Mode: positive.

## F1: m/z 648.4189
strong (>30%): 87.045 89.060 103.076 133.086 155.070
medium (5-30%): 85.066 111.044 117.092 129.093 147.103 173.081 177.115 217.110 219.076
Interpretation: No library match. Formula: undetermined. Small ions: 129.093 C7H13O2+, 89.060 C4H9O2+, 87.045 C4H7O2+, 85.066 C5H9O+. RT = 260 s

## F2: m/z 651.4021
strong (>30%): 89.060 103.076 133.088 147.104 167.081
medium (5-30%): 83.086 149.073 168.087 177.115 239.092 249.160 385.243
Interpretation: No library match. Formula: undetermined. Small ions: 89.060 C4H9O2+, 83.086 C6H11+. RT = 148 s

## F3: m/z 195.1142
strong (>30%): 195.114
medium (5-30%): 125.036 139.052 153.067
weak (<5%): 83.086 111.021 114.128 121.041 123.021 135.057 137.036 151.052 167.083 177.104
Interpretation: Tentatively Octylphosphonic acid, CCCCCCCCP(=O)(O)O or a related isomer (C8H19O3P, [M+H]+). Likely class: Organic phosphonic acids and derivatives. RT = 225 s.
Peak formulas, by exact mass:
- m/z 195.114 C8H20O3P+ precursor
- m/z 167.083 C6H16O3P+
- m/z 153.067 C5H14O3P+
- m/z 151.052 C5H12O3P+
- m/z 139.052 C4H12O3P+
- m/z 137.036 C4H10O3P+
- m/z 125.036 C3H10O3P+
- m/z 123.021 C3H8O3P+
- m/z 111.021 C2H8O3P+
- m/z 83.086 C6H11+
Possible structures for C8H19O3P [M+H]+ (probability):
- 0.42 Octylphosphonic acid, CCCCCCCCP(=O)(O)O
- 0.58 something else

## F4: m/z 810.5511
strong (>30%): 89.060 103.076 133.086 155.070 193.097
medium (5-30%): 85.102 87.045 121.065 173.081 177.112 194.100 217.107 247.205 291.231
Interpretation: Tentatively CCCCCCCCCc1ccc(OCCOCCOCCOCCOCCOCCOCCOCCOCCOCCOCCOCCOCCO)cc1 or a related isomer (C41H76O14, [M+NH4]+). RT = 405 s.
Peak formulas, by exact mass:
- m/z 291.231 C19H31O2+
- m/z 247.205 C17H27O+
- m/z 217.107 C10H17O5+
- m/z 177.112 C8H17O4+
- m/z 121.065 C8H9O+
- m/z 103.076 C5H11O2+
- m/z 89.060 C4H9O2+
- m/z 87.045 C4H7O2+
- m/z 85.102 C6H13+
Possible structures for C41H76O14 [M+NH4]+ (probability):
- 0.10 CCCCCCCCCc1ccc(OCCOCCOCCOCCOCCOCCOCCOCCOCCOCCOCCOCCOCCO)cc1
- 0.03 CCCCCCC(C)(C)c1ccc(OCCOCCOCCOCCOCCOCCOCCOCCOCCOCCOCCOCCOCCO)cc1
- 0.87 something else

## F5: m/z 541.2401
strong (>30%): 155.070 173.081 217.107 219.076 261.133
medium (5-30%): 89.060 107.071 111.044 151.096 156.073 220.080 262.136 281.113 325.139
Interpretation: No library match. Formula: undetermined. Small ions: 107.071 C4H11O3+, 89.060 C4H9O2+. RT = 248 s

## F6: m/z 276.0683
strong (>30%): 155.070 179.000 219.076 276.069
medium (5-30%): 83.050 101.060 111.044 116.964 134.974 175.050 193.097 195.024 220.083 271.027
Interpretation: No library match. Formula: undetermined. Small ions: 83.050 C5H7O+. RT = 240 s

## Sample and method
Species: Homo sapiens
Instrument: Q Exactive
Preparation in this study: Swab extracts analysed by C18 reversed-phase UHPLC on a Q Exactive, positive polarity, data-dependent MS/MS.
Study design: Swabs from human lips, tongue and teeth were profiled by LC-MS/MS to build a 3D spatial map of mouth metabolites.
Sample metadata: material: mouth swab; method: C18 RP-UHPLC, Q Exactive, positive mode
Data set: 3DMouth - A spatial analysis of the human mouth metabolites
Keywords: Human, Swab, Mouth, Teeth
